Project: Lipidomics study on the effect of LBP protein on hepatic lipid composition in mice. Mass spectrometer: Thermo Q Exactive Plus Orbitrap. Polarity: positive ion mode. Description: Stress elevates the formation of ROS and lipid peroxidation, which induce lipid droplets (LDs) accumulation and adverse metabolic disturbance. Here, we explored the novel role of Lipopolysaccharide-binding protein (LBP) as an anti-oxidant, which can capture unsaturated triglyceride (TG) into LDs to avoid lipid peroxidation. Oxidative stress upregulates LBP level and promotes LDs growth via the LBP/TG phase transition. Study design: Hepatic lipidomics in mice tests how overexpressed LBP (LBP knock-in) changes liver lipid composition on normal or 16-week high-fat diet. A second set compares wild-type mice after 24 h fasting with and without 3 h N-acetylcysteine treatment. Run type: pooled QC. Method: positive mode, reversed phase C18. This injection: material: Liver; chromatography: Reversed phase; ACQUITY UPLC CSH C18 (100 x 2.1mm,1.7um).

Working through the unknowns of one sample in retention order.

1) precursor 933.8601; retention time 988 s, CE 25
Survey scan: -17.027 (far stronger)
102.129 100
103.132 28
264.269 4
Tentative composition C58H113N2O6+. Another ion of the same compound would help confirm this.

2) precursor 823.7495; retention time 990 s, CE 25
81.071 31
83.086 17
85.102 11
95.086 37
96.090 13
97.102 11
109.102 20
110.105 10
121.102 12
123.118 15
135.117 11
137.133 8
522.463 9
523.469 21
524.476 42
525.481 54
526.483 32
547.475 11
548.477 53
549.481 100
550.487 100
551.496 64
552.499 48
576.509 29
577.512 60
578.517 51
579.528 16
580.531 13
Main product ions: 578.517 C36H68NO4+, 550.487 C34H64NO4+, 95.086 C7H11+, 81.071 C6H9+. Tentative composition C50H99N2O6+.

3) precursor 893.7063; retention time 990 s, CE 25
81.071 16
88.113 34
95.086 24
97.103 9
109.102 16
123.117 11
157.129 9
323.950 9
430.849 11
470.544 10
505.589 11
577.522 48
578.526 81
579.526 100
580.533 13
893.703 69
Low-mass fragments fit 109.102 C8H13+, 97.103 C7H13+, 95.086 C7H11+, 88.113 C5H14N+, 81.071 C6H9+.

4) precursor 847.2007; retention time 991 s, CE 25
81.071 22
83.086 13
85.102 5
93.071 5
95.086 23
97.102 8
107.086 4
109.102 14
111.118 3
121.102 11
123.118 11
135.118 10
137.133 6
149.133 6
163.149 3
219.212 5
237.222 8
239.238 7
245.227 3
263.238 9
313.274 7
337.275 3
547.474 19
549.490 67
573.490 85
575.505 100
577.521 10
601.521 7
Low-mass fragments fit 137.133 C10H17+, 135.118 C10H15+, 123.118 C9H15+, 109.102 C8H13+, 97.102 C7H13+, 95.086 C7H11+, 83.086 C6H11+, 81.071 C6H9+.

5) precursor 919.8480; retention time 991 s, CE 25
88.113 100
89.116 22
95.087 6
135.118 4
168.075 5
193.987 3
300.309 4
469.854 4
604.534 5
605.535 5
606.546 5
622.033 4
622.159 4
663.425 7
Low-mass fragments fit 95.087 C7H11+, 88.113 C5H14N+.

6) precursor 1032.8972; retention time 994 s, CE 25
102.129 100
Tentative composition C67H118NO6+. A better scan would help confirm this.

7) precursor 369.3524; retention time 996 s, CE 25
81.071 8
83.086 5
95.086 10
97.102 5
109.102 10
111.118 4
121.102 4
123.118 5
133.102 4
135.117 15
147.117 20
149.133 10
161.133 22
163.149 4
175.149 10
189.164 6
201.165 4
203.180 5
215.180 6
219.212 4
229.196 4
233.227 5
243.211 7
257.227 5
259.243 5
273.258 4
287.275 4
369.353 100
Fragments: 175.149 C13H19+, 161.133 C12H17+, 149.133 C11H17+, 147.117 C11H15+, 135.117 C10H15+, 109.102 C8H13+. Tentatively Cholesterol, CC(C)CCCC(C)C1CCC2C3CC=C4CC(O)CCC4(C)C3CCC12C or a related isomer (C27H46O, [M+H-H2O]+).
Candidates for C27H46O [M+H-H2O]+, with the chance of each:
43% Cholesterol, CC(C)CCCC(C)C1CCC2C3CC=C4CC(O)CCC4(C)C3CCC12C
57% other

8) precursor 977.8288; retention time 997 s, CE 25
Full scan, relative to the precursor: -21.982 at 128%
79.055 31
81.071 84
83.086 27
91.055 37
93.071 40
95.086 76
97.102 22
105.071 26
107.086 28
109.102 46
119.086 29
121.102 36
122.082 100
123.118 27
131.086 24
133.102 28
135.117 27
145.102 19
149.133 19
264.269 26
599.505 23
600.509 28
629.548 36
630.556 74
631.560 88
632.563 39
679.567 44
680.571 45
Tentative composition C62H109N2O6+. Another ion of the same compound would help confirm this.

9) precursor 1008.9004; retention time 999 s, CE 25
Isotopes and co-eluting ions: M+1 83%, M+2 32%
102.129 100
Composition C65H118NO6+; not identified further. A better scan would help confirm this.

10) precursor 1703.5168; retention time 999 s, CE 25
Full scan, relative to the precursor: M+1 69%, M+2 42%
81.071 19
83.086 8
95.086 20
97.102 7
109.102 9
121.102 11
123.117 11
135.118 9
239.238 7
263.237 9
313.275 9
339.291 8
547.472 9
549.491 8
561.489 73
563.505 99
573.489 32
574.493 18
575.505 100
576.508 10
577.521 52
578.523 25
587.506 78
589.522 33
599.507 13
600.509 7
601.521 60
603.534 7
Composition C108H200NO12+; not identified further. Another ion of the same compound would help confirm this. Some main peaks are unassigned, so the spectrum may be mixed.

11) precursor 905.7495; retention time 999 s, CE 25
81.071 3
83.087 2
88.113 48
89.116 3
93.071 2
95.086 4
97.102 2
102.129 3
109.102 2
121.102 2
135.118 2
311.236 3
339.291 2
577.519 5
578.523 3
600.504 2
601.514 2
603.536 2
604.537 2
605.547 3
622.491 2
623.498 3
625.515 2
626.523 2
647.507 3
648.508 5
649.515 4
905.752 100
Composition C57H100NaO6+; not identified further. What was isolated is the M+2 isotope of that ion.

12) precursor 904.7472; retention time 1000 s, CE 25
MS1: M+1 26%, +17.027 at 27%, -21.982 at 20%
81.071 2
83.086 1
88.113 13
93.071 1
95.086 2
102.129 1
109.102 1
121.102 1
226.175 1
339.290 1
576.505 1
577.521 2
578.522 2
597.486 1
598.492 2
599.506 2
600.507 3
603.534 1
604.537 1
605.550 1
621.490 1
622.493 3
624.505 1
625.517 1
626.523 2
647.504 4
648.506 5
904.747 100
Composition C57H100NaO6+; not identified further. What was isolated is the M+1 isotope of that ion.

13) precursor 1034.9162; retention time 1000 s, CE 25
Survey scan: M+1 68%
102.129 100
Tentative composition C67H120NO6+. A better scan would help confirm this.

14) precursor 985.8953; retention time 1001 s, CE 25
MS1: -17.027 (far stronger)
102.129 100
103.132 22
Tentative composition C62H117N2O6+. Another ion of the same compound would help confirm this.

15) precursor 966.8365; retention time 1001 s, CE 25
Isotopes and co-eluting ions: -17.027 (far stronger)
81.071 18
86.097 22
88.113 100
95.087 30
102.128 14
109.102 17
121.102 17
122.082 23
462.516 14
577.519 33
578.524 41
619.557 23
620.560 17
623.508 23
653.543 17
Tentative composition C62H110NO6+. What was isolated is the M+2 isotope of that ion.
